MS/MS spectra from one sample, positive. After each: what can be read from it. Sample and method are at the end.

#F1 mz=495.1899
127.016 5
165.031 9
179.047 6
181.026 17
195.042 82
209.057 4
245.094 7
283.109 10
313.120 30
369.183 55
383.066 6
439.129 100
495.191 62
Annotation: Neutral losses: C4H8 to 439.129. Tentative formulas, best first: C21H37O9P2+ (100% of fragment height). Top candidate: [M+H]+ of C21H36O9P2. If C21H37O9P2+: fragment formulas: 439.129 C17H29O9P2+, 383.066 C13H21O9P2+, 369.183 C19H30O5P+, 313.120 C15H22O5P+, 283.109 C14H20O4P+, 245.094 C11H18O4P+, 209.057 C7H14O5P+, 195.042 C6H12O5P+, 181.026 C5H10O5P+, 179.047 C6H12O4P+, 165.031 C5H10O4P+, 127.016 C2H8O4P+. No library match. Retention time: 250 s.

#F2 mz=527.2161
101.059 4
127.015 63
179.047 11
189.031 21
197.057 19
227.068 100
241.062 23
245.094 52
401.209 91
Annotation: Likely formula C22H40O10P2 ([M+H]+, ion C22H41O10P2+). Retention time: 251 s.
Peaks: 401.209 C20H34O6P+ (C2H7O4P lost); 245.094 C11H18O4P+; 241.062 C11H14O4P+; 227.068 C7H16O6P+; 197.057 C6H14O5P+; 189.031 C7H10O4P+; 179.047 C6H12O4P+; 127.015 C2H8O4P+; 101.059 C5H9O2+
Structure candidates for C22H40O10P2 [M+H]+, most likely first: COP(=O)(OC)OCC(CO)(CO)COP(=O)(OC)Oc1ccc(C(C)(C)C)cc1C(C)(C)C (in silico) 0.14; none of these 0.86

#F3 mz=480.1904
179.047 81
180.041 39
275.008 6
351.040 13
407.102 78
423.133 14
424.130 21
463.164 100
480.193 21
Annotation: Neutral losses: NH3 to 463.164, C4H8 to 424.130. No confident formula. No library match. Retention time: 253 s.

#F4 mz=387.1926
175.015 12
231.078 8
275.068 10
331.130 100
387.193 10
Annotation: Neutral losses: C4H8 to 331.130. Tentative formulas, best first: C19H32O6P+ (100% of fragment height). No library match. Retention time: 258 s.

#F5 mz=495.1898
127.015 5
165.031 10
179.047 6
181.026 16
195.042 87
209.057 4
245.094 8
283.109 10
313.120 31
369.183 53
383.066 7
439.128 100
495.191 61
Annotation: Neutral losses: C4H8 to 439.128. Tentative formulas, best first: C21H37O9P2+ (100% of fragment height). Top candidate: [M+H]+ of C21H36O9P2. If C21H37O9P2+: assigned ions: 439.128 C17H29O9P2+, 383.066 C13H21O9P2+, 369.183 C19H30O5P+, 313.120 C15H22O5P+, 283.109 C14H20O4P+, 245.094 C11H18O4P+, 209.057 C7H14O5P+, 195.042 C6H12O5P+, 181.026 C5H10O5P+, 179.047 C6H12O4P+, 165.031 C5H10O4P+, 127.015 C2H8O4P+. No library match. Retention time: 259 s.

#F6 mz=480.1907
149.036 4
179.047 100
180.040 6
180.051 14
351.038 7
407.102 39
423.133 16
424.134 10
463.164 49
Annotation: Neutral losses: NH3 to 463.164. No confident formula. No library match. Retention time: 262 s.

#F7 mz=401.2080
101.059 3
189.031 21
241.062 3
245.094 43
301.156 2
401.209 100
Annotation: Fragments with one fitting formula: 101.059 C5H9O2+. Tentative formulas, best first: C20H34O6P+ (96% of fragment height). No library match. Retention time: 267 s.

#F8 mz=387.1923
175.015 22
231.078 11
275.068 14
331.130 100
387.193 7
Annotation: Neutral losses: C4H8 to 331.130. Tentative formulas, best first: C19H32O6P+ (100% of fragment height). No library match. Retention time: 268 s.

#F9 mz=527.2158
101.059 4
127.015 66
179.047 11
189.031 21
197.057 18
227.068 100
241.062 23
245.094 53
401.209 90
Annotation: Likely formula C22H40O10P2 ([M+H]+, ion C22H41O10P2+). Retention time: 270 s.
Peaks: 401.209 C20H34O6P+ (C2H7O4P lost); 245.094 C11H18O4P+; 241.062 C11H14O4P+; 227.068 C7H16O6P+; 197.057 C6H14O5P+; 189.031 C7H10O4P+; 179.047 C6H12O4P+; 127.015 C2H8O4P+; 101.059 C5H9O2+
Structure candidates for C22H40O10P2 [M+H]+, most likely first: COP(=O)(OC)OCC(CO)(CO)COP(=O)(OC)Oc1ccc(C(C)(C)C)cc1C(C)(C)C (in silico) 0.14; none of these 0.86

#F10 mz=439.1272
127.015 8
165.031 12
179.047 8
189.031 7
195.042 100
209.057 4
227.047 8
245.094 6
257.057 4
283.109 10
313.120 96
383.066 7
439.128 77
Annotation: Tentative formulas, best first: C17H29O9P2+ (100% of fragment height); C22H25NaO6P+ (100% of fragment height). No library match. Retention time: 272 s.

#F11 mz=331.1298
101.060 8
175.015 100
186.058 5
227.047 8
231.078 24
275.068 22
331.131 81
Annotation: Ion formula probably C15H24O6P+. Retention time: 279 s.
Peaks: 331.131 C15H24O6P+ precursor; 275.068 C11H16O6P+ (C4H8 lost); 231.078 C10H16O4P+ (C5H8O2 lost); 227.047 C10H12O4P+ (C5H12O2 lost); 175.015 C6H8O4P+ (C9H16O2 lost); 101.060 C5H9O2+
Structure candidates for C15H23O6P [M+H]+, most likely first: CCCCOP(=O)(OCC1(CO)COC1)Oc1ccccc1 (in silico) 0.15; none of these 0.85

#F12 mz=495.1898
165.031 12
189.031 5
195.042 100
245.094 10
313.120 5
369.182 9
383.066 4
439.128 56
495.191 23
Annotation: Neutral losses: C4H8 to 439.128. Tentative formulas, best first: C21H37O9P2+ (98% of fragment height). Top candidate: [M+H]+ of C21H36O9P2. If C21H37O9P2+: peaks explained: 439.128 C17H29O9P2+, 383.066 C13H21O9P2+, 369.182 C19H30O5P+, 313.120 C15H22O5P+, 245.094 C11H18O4P+, 195.042 C6H12O5P+, 189.031 C7H10O4P+, 165.031 C5H10O4P+. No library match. Retention time: 280 s.

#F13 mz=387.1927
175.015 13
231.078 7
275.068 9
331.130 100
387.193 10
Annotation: Neutral losses: C4H8 to 331.130. Tentative formulas, best first: C19H32O6P+ (100% of fragment height). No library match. Retention time: 285 s.

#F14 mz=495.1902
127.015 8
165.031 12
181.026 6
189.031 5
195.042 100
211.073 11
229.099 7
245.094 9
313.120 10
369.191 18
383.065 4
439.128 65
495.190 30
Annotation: Neutral losses: C4H8 to 439.128. Tentative formulas, best first: C21H37O9P2+ (100% of fragment height). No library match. Retention time: 290 s.

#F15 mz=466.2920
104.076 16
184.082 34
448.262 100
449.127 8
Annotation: Composition C22H45NO7P+; not identified further. This scan alone may not settle the call. Retention time: 304 s.

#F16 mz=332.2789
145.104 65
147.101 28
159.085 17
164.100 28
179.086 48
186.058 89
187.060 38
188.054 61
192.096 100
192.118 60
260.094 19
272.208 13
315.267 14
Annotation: Ion formula probably C18H38NO4+. This scan alone may not settle the call. Retention time: 305 s.

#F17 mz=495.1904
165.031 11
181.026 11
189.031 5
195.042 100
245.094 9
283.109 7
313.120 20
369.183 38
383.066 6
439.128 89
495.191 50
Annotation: Neutral losses: C4H8 to 439.128. Tentative formulas, best first: C21H37O9P2+ (97% of fragment height). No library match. Retention time: 310 s.

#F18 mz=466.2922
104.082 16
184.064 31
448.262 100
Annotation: Composition C22H45NO7P+; not identified further. This scan alone may not settle the call. Retention time: 314 s.

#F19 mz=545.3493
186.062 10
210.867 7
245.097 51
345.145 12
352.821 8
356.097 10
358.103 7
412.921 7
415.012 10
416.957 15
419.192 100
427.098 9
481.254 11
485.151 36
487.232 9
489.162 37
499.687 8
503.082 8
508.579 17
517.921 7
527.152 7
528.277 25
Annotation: Ion formula probably C31H50N2O4P+. Another ion of the same compound would help confirm this. Much of the strong signal is not assigned to this ion. Retention time: 324 s.

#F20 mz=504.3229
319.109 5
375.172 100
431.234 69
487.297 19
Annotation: Ion formula probably C29H47NO4P+. Retention time: 327 s.
Peaks: 487.297 C29H44O4P+ (NH3 lost); 431.234 C25H36O4P+ (C4H11N lost); 375.172 C21H28O4P+ (C8H19N lost); 319.109 C17H20O4P+ (C12H27N lost)
Structure candidates for C29H43O4P [M+NH4]+, most likely first: CC(C)(C)c1cc2c(c(C(C)(C)C)c1)OP(=O)(O)Oc1c(cc(C(C)(C)C)cc1C(C)(C)C)C2 0.47; none of these 0.53

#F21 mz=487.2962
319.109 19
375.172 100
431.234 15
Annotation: Tentatively CC(C)(C)c1cc2c(c(C(C)(C)C)c1)OP(=O)(O)Oc1c(cc(C(C)(C)C)cc1C(C)(C)C)C2 (C29H43O4P, [M+H]+). Likely class: Organic phosphoric acids and derivatives. Retention time: 328 s.
Peaks: 431.234 C25H36O4P+ (C4H8 lost); 375.172 C21H28O4P+ (C8H16 lost); 319.109 C17H20O4P+ (C12H24 lost)
Structure candidates for C29H43O4P [M+H]+, most likely first: CC(C)(C)c1cc2c(c(C(C)(C)C)c1)OP(=O)(O)Oc1c(cc(C(C)(C)C)cc1C(C)(C)C)C2 0.54; CC(C)(C)c1ccc2c(C(C)(C)C)c1Cc1c(C(C)(C)C)ccc(c1C(C)(C)C)OP(=O)(O)O2 0.04; COP1(=O)Oc2c(cc(C(C)(C)C)cc2C(C)(C)C)-c2cc(C(C)(C)C)cc(C(C)(C)C)c2O1 0.04; CC(C)(C)c1cc2c(c(C(C)(C)C)c1)Cc1c(cc(C(C)(C)C)cc1C(C)(C)C)OP(=O)(O)O2 0.04; none of these 0.34

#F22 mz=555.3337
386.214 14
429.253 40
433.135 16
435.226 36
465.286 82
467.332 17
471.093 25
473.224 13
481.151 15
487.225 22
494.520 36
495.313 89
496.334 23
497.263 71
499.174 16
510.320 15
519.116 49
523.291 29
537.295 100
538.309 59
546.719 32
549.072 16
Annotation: Neutral losses: NH3 to 538.309, C2H4O2 to 495.313. No confident formula. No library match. Retention time: 334 s.

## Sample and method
Organism or sample type: Homo sapiens
Mass spectrometer: LTQ Velos ETD
Preparation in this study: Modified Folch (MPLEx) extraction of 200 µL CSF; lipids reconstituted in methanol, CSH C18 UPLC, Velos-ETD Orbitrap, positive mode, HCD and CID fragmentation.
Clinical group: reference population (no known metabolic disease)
Method: lipidomics LC-MS/MS positive mode
Material: cerebrospinal fluid
Project: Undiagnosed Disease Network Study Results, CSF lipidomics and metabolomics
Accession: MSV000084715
